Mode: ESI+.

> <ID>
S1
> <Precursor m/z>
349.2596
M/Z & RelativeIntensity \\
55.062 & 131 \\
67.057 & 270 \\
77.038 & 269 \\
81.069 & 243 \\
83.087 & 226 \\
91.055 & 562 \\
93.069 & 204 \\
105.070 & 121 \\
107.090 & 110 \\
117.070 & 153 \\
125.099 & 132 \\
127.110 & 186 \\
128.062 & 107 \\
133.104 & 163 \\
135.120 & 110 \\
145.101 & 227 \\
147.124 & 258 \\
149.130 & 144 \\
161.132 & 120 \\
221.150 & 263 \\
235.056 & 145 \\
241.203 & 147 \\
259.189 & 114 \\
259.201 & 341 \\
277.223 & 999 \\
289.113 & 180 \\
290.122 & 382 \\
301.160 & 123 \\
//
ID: Ion formula probably C18H37O6+. Some main peaks are unassigned, so the spectrum may be mixed. Retention 929 s.

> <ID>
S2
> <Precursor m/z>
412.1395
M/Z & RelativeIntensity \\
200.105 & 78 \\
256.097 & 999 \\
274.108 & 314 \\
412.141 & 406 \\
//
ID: Formula candidates: C17H27NNaO7S+, score 0.08. Retention 921 s.

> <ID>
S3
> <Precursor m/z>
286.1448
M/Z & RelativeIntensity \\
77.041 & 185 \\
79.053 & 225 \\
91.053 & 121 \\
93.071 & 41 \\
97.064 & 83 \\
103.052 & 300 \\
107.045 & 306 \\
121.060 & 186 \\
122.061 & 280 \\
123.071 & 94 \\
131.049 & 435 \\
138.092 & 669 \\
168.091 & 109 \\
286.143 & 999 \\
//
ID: Low-mass fragments fit 122.061 C7H8NO+, 93.071 C7H9+. Retention 920 s.

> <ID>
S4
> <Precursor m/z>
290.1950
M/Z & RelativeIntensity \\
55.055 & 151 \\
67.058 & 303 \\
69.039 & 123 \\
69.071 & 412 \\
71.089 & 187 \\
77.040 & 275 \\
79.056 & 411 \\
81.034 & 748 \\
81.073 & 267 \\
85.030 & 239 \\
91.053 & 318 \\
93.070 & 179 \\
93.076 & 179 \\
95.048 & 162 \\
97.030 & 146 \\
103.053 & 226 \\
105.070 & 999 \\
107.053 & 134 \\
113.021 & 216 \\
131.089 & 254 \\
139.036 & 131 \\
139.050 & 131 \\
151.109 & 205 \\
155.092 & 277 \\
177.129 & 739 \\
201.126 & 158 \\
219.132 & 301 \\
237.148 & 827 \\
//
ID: Low-mass fragments fit 105.070 C8H9+, 93.070 C7H9+, 81.034 C5H5O+, 69.071 C5H9+, 55.055 C4H7+. Formula candidates: C14H28NO5+, score 0.17. Retention 915 s.

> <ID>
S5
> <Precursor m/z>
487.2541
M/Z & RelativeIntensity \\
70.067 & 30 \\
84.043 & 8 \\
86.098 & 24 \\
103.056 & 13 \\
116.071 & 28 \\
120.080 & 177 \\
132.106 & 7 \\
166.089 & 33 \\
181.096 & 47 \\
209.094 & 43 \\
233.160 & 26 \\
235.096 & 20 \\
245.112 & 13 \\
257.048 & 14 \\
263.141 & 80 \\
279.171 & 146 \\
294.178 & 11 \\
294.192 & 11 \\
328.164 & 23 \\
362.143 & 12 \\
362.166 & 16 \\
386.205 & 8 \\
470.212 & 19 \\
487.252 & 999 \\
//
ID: Low-mass fragments fit 116.071 C5H10NO2+, 86.098 C5H12N+. Retention 925 s.

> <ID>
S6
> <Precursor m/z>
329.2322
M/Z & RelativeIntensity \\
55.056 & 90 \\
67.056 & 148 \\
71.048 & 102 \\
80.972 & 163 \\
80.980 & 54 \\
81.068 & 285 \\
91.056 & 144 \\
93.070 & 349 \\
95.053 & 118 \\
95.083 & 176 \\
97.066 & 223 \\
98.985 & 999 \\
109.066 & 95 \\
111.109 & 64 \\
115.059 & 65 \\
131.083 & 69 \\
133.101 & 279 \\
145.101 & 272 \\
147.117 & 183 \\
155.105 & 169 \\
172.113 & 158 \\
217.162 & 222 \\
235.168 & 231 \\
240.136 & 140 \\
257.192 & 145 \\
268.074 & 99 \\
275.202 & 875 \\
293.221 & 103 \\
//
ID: Ion formula probably C18H33O5+. Retention 916 s.

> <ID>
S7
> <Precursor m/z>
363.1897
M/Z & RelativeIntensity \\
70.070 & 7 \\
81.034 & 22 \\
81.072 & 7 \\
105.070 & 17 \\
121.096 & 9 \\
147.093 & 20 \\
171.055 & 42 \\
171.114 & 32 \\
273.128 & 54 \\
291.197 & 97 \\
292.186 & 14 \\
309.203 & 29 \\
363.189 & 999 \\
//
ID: Composition C17H28N2NaO5+; not identified further. This ion alone may not settle the call. Retention 930 s.

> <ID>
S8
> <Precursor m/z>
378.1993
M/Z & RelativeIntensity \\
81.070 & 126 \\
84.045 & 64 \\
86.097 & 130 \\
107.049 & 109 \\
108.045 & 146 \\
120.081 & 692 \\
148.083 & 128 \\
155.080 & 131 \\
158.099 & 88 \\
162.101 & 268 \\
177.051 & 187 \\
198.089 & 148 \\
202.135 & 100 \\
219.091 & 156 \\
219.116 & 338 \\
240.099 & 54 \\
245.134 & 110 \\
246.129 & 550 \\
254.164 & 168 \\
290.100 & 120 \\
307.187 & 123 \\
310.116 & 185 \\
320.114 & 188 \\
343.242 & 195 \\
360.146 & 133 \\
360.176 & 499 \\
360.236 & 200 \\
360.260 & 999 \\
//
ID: Low-mass fragments fit 120.081 C8H10N+, 108.045 C6H6NO+, 86.097 C5H12N+, 84.045 C4H6NO+, 81.070 C6H9+. Often a marker: 120.081 (phenylalanine immonium); isomers are possible. Retention 915 s.

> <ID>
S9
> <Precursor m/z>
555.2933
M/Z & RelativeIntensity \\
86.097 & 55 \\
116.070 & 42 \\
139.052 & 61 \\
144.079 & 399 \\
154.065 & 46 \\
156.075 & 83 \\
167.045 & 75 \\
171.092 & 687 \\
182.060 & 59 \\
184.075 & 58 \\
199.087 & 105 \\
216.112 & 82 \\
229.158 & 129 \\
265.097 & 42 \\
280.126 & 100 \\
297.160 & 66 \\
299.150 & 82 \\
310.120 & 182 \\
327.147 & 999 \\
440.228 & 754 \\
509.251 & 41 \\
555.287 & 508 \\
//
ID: Low-mass fragments fit 171.092 C11H11N2+, 86.097 C5H12N+. Retention 918 s.

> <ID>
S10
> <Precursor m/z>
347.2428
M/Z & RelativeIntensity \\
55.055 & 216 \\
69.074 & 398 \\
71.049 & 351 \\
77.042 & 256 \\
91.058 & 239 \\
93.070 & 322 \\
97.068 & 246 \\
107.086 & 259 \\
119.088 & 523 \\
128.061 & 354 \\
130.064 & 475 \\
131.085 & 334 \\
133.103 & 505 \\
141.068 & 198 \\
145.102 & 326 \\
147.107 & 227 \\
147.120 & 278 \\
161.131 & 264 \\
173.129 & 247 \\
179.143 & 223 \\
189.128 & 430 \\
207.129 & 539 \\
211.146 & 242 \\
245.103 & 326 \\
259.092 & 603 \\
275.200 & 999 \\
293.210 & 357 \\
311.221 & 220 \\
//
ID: Likely formula C18H34O6 ([M+H]+, ion C18H35O6+). Retention 923 s.

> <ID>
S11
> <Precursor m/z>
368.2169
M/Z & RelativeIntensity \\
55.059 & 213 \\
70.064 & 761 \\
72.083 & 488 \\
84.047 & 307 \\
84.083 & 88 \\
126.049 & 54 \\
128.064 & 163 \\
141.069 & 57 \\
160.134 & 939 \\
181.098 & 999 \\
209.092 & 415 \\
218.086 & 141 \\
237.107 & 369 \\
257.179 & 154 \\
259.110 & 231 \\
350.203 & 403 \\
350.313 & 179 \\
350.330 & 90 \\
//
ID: Low-mass fragments fit 70.064 C4H8N+. Often a marker: 70.064 (proline immonium); isomers are possible. Formula candidates: C18H30N3O5+, score 0.39. Retention 927 s.

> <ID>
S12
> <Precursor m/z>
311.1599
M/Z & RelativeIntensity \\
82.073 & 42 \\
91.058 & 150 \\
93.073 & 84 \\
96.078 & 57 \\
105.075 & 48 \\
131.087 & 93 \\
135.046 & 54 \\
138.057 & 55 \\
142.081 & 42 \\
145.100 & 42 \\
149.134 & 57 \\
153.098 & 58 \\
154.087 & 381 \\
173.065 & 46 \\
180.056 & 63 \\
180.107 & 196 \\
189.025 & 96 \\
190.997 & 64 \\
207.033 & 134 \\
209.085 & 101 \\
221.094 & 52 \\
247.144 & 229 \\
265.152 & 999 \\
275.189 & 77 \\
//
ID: Ion formula probably C15H23N2O5+. Retention 922 s.

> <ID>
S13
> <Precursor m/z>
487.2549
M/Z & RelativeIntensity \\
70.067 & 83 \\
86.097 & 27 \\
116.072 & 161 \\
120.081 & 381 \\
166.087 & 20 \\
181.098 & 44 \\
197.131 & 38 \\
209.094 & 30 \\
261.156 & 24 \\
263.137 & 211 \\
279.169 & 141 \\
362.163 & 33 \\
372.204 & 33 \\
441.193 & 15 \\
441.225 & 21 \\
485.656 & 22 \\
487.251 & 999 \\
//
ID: Low-mass fragments fit 120.081 C8H10N+, 86.097 C5H12N+. Often a marker: 120.081 (phenylalanine immonium); isomers are possible. Retention 927 s.

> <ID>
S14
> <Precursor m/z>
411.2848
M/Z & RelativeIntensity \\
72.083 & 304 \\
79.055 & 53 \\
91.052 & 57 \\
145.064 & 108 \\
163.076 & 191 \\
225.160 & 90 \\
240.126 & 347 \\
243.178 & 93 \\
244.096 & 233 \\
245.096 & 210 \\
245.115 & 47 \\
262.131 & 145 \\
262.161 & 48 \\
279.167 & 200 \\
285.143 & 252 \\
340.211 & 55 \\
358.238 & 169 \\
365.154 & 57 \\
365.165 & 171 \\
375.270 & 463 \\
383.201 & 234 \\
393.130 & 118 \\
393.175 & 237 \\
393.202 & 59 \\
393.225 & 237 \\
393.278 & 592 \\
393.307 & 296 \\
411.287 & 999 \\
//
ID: Ion formula probably C22H39N2O5+. Retention 928 s.

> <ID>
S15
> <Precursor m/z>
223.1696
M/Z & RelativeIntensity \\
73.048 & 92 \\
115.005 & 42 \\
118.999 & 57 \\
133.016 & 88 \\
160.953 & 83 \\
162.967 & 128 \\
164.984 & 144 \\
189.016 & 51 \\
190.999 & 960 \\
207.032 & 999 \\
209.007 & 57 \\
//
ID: Ion formula probably C14H23O2+. This ion alone may not settle the call. Some main peaks are unassigned, so the spectrum may be mixed. Retention 929 s.

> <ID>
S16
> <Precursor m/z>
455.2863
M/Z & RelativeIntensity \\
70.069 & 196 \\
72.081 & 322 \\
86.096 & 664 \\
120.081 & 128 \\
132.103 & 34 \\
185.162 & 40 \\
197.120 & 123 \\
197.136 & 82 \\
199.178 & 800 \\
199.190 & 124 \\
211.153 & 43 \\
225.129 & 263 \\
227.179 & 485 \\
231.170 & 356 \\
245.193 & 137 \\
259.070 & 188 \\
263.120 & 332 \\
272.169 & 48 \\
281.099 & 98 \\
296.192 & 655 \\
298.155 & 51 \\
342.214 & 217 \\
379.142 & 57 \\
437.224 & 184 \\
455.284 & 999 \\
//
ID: Composition C22H39N4O6+; not identified further. A better scan would help confirm this. Retention 930 s.

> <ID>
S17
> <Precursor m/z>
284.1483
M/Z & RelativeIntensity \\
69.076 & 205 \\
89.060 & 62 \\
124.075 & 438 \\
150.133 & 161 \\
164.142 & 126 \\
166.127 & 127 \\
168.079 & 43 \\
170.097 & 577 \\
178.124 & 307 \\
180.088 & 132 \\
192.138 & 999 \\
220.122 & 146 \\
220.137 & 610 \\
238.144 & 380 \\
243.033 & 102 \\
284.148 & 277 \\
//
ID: Mass differences fit CH2O2 to 238.144. Low-mass fragments fit 170.097 C12H12N+, 89.060 C4H9O2+. Retention 915 s.

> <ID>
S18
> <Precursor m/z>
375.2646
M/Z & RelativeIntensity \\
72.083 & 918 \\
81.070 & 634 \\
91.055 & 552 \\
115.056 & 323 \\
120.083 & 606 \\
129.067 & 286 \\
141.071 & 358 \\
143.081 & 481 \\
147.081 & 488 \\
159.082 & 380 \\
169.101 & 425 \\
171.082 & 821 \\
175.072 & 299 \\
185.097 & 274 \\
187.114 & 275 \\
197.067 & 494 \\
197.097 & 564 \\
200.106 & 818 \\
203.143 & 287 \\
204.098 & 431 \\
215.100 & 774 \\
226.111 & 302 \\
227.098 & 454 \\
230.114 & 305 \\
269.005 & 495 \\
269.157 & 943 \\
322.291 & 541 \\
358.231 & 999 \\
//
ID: Low-mass fragments fit 143.081 C6H11N2O2+, 141.071 C11H9+, 91.055 C7H7+, 81.070 C6H9+. Often a marker: 91.055 (benzyl or tropylium); isomers are possible. Retention 916 s.

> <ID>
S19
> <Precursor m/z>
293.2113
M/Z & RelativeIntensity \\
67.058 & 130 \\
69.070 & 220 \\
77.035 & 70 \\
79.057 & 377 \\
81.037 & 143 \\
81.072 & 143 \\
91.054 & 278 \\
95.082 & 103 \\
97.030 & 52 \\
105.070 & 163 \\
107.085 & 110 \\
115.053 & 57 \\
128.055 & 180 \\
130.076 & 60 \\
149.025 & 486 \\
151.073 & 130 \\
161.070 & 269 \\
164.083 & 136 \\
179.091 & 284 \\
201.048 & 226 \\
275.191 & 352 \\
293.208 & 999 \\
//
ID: Low-mass fragments fit 105.070 C8H9+, 91.054 C7H7+, 69.070 C5H9+. Often a marker: 91.054 (benzyl or tropylium); isomers are possible. Retention 927 s.

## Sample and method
Source given for the study: vinegar
Mass spectrometer: Agilent 5977B,  TripleTOF5600
Material: commercial vinegar
Project: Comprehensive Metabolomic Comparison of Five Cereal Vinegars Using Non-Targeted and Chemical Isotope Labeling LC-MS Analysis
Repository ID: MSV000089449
